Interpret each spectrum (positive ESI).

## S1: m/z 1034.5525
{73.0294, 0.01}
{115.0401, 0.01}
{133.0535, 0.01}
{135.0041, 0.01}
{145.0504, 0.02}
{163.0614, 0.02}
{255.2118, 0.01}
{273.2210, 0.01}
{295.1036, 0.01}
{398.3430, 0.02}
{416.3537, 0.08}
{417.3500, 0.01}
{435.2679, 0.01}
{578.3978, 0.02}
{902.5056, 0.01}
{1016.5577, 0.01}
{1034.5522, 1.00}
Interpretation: [M+H]+ of C50H83NO21; probably Tomatine, CC1CCC2(NC1)OC1CC3C4CCC5CC(OC6OC(CO)C(OC7OC(CO)C(O)C(OC8OCC(O)C(O)C8O)C7OC7OC(CO)C(O)C(O)C7O)C(O)C6O)CCC5(C)C4CCC3(C)C1C2C or a near isomer. Class: Steroids and steroid derivatives. (p = 0.87). Retention time: 4.7 min.
Candidates for C50H83NO21 [M+H]+, with the chance of each: Tomatine, CC1CCC2(NC1)OC1CC3C4CCC5CC(OC6OC(CO)C(OC7OC(CO)C(O)C(OC8OCC(O)C(O)C8O)C7OC7OC(CO)C(O)C(O)C7O)C(O)C6O)CCC5(C)C4CCC3(C)C1C2C, p=87% | CC1CCC2(NC1)OC1CC3C4CCC5CC(OC6OC(CO)C(OC7OC(CO)C(OC8OCC(O)C(O)C8O)C(O)C7OC7OC(CO)C(O)C(O)C7O)C(O)C6O)CCC5(C)C4CCC3(C)C1C2C, p=4% | none of these, p=9%

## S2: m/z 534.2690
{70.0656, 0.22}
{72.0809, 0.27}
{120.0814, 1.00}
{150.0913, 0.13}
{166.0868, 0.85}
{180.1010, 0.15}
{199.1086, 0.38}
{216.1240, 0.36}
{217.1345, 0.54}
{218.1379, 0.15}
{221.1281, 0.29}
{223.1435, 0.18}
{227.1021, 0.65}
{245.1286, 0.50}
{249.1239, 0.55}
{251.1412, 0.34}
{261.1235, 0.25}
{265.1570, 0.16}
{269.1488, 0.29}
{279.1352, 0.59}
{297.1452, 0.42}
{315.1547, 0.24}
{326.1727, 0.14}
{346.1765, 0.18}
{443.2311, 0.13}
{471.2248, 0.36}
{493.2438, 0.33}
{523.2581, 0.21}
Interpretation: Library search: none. No formula scored well. Low-mass fragments fit 120.0814 C8H10N+, 72.0809 C4H10N+, 70.0656 C4H8N+. Retention time: 4.7 min.

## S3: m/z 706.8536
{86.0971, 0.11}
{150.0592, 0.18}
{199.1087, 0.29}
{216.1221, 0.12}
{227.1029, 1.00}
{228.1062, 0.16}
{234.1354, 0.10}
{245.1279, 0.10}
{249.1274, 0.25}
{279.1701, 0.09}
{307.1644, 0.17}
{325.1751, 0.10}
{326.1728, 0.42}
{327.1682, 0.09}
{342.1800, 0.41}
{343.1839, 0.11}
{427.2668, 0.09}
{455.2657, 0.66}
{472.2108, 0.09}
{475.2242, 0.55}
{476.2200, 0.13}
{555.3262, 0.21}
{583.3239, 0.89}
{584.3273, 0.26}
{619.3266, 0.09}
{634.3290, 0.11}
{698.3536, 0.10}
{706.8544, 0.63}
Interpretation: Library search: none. No formula scored well. Low-mass fragments fit 86.0971 C5H12N+. Retention time: 4.8 min.

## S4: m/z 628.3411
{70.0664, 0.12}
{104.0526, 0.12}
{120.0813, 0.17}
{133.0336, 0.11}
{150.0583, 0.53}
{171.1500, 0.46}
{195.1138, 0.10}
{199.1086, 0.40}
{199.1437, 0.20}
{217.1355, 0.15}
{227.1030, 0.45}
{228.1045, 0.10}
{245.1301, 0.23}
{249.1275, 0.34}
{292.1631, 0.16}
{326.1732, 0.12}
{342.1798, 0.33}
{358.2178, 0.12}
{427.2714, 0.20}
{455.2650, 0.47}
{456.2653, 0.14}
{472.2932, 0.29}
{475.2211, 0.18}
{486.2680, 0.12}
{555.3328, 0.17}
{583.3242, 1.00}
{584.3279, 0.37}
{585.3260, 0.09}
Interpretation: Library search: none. No formula scored well. Low-mass fragments fit 171.1500 C9H19N2O+, 120.0813 C8H10N+. Retention time: 4.8 min.

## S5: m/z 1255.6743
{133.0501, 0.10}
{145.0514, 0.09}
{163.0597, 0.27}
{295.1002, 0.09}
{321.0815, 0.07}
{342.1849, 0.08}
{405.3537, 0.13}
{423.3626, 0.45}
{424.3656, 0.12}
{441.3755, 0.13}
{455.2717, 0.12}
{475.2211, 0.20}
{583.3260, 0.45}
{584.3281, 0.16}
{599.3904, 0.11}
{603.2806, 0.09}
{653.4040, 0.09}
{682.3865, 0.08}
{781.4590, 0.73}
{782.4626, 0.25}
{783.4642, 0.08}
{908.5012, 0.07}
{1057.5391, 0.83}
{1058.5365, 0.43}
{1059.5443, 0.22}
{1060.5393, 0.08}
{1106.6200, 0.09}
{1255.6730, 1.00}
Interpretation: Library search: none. No formula scored well. Low-mass fragments fit 145.0514 C7H5N4+, 133.0501 C5H9O4+. Retention time: 4.9 min.

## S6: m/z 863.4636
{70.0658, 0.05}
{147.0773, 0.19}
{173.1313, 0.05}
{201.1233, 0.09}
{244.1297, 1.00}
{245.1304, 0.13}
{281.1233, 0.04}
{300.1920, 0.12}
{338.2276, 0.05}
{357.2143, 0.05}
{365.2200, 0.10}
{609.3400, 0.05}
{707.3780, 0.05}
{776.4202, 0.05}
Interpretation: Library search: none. No formula scored well. Low-mass fragments fit 147.0773 C5H11N2O3+, 70.0658 C4H8N+. Retention time: 4.9 min.

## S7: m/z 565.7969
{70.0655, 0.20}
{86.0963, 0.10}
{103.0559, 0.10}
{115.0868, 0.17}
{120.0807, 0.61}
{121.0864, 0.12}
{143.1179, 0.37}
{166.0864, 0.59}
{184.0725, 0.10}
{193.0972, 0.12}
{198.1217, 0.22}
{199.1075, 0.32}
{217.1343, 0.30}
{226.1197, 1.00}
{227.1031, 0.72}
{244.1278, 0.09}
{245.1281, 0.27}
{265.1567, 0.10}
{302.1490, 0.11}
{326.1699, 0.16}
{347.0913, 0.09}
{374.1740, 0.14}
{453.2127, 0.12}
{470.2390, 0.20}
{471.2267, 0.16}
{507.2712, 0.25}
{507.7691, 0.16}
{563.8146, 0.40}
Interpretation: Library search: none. No formula scored well. Low-mass fragments fit 143.1179 C7H15N2O+, 120.0807 C8H10N+, 115.0868 C5H11N2O+, 86.0963 C5H12N+, 70.0655 C4H8N+. Retention time: 4.9 min.

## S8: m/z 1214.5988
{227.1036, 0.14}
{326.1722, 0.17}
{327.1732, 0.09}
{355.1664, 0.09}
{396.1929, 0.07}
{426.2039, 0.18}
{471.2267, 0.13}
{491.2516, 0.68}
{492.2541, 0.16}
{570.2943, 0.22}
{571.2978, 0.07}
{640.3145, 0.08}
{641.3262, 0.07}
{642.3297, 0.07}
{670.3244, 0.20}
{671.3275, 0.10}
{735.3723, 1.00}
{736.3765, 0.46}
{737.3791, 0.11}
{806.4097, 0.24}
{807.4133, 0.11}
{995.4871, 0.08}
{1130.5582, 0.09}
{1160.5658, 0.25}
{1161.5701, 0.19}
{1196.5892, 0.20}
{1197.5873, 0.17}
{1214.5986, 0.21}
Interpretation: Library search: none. No formula scored well. Precursor loses H2O to 1196.5892, 3 H2O to 1160.5658. Retention time: 5.0 min.

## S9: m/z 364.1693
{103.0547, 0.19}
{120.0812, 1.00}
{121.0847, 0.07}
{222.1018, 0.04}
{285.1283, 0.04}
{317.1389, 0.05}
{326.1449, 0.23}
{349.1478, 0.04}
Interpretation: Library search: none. Tentative formulas, best first: C12H27N3NaO8+ (59% of fragment height). Low-mass fragments fit 120.0812 C8H10N+, 103.0547 C8H7+. Retention time: 5.1 min.

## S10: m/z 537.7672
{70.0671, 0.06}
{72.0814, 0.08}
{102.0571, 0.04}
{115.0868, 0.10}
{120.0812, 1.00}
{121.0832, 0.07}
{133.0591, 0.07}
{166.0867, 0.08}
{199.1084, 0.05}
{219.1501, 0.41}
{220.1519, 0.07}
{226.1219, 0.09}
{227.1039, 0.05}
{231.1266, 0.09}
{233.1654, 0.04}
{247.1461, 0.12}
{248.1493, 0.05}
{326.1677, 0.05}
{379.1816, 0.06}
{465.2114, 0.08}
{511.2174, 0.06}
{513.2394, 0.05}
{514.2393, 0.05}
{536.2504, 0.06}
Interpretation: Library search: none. No formula scored well. Low-mass fragments fit 120.0812 C8H10N+, 115.0868 C5H11N2O+, 72.0814 C4H10N+. Retention time: 5.1 min.

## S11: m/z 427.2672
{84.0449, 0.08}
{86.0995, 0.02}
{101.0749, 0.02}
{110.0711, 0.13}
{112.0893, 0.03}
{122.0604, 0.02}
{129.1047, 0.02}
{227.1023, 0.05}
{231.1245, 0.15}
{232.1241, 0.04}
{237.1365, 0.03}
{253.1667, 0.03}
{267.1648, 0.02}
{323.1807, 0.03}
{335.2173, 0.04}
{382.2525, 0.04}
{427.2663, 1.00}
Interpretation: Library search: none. No formula scored well. Low-mass fragments fit 122.0604 C7H8NO+, 110.0711 C5H8N3+, 84.0449 C4H6NO+. Retention time: 5.1 min.

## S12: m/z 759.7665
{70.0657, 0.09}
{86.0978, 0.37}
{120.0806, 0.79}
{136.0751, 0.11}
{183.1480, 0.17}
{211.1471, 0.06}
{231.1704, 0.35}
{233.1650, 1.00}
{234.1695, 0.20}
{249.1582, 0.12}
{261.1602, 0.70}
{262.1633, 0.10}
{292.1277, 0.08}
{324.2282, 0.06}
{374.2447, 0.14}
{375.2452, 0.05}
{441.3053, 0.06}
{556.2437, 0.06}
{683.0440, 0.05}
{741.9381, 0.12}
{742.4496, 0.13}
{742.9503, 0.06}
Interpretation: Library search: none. No formula scored well. Low-mass fragments fit 120.0806 C8H10N+, 70.0657 C4H8N+. Retention time: 5.4 min.

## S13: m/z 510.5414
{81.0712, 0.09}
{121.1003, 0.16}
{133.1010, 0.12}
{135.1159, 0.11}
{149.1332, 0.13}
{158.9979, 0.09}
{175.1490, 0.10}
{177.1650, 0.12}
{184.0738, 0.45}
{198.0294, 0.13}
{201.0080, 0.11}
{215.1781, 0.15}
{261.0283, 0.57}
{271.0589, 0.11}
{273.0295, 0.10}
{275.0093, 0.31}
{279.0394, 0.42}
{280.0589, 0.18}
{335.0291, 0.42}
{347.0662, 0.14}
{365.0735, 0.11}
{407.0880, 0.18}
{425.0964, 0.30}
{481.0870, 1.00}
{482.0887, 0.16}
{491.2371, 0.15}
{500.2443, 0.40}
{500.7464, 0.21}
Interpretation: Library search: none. No formula scored well. Low-mass fragments fit 149.1332 C11H17+, 133.1010 C10H13+. Retention time: 5.9 min.

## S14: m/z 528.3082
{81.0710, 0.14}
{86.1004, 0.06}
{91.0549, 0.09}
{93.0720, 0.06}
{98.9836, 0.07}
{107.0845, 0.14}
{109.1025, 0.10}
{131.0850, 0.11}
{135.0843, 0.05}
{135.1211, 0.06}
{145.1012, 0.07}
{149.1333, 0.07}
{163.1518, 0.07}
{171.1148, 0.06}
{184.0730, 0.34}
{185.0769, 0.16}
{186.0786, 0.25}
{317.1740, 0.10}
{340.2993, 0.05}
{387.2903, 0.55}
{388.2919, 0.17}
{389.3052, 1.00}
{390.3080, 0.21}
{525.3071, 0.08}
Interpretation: Ion formula probably C27H47NO7P+. Class: Glycerophospholipids. (p = 0.71). Retention time: 7.2 min.

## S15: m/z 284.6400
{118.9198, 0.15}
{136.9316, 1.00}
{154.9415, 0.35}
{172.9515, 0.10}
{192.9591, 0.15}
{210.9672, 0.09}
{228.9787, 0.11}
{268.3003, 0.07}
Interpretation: Reads as inorganic or metal-containing ion. (p = 0.80). Retention time: 7.2 min.

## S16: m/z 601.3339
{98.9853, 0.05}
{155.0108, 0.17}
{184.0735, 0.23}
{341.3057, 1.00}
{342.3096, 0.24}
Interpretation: Probably LPI 18:0, C27H53O12P, as [M+H]+. (p = 0.77). Retention time: 7.5 min.

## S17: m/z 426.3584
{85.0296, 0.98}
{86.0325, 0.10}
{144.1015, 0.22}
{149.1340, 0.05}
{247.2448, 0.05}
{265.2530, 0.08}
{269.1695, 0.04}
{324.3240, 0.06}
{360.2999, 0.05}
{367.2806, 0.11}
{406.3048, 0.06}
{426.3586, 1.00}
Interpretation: The ion is C25H48NO4+. Class: Fatty Acyls. A better scan would help confirm this. (p = 0.98). Retention time: 7.6 min.

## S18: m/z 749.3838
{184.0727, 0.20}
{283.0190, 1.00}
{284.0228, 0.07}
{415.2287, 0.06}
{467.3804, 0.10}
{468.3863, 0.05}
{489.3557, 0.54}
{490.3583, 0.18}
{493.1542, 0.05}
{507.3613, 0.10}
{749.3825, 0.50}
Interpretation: A weak lead: PI 25:1;O, C34H63O14P, [M+Na]+. (p = 0.80). Retention time: 7.8 min.

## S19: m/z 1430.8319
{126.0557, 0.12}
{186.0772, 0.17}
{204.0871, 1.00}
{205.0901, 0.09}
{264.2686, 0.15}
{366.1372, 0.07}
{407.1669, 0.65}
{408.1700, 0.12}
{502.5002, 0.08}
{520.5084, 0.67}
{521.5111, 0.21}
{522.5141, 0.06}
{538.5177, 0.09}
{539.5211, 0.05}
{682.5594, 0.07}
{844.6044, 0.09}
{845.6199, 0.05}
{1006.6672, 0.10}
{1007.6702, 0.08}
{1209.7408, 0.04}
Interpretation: [M+H]+ of C68H123N3O28; a weak lead is i-Forssman d18:1/16:0, CCCCCCCCCCCCCC=CC(O)C(COC1OC(CO)C(OC2OC(CO)C(O)C(OC3OC(CO)C(O)C(OC4OC(CO)C(O)C(OC5OC(CO)C(O)C(O)C5NC(C)=O)C4NC(C)=O)C3O)C2O)C(O)C1O)NC(=O)CCCCCCCCCCCCCCC or something close to it. Class: Sphingolipids. (p = 0.53). Retention time: 9.3 min.
Candidates for C68H123N3O28 [M+H]+, with the chance of each: Forssman d18:1/16:0, CCCCCCCCCCCCCC=CC(O)C(COC1OC(CO)C(OC2OC(CO)C(OC3OC(CO)C(O)C(OC4OC(CO)C(O)C(OC5OC(CO)C(O)C(O)C5NC(C)=O)C4NC(C)=O)C3O)C(O)C2O)C(O)C1O)NC(=O)CCCCCCCCCCCCCCC, p=19% | i-Forssman d18:1/16:0, CCCCCCCCCCCCCC=CC(O)C(COC1OC(CO)C(OC2OC(CO)C(O)C(OC3OC(CO)C(O)C(OC4OC(CO)C(O)C(OC5OC(CO)C(O)C(O)C5NC(C)=O)C4NC(C)=O)C3O)C2O)C(O)C1O)NC(=O)CCCCCCCCCCCCCCC, p=17% | CCCCCCCCCCCCCC=CC(O)C(COC1OC(CO)C(OC2OC(CO)C(OC3OC(CO)C(O)C(OC4OC(COC5OC(CO)C(O)C(O)C5NC(C)=O)C(O)C(O)C4NC(C)=O)C3O)C(O)C2O)C(O)C1O)NC(=O)CCCCCCCCCCCCCCC, p=4% | none of these, p=60%

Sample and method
Source given for the study: food metagenome
Mass spectrometer: maXis
Preparation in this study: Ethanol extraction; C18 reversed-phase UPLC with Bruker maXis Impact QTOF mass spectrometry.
Extract: ethanol
Method: C18 RP-UPLC, Bruker maXis Impact QTOF
Material: food
Dataset: ONR - Human Diet - QTOF
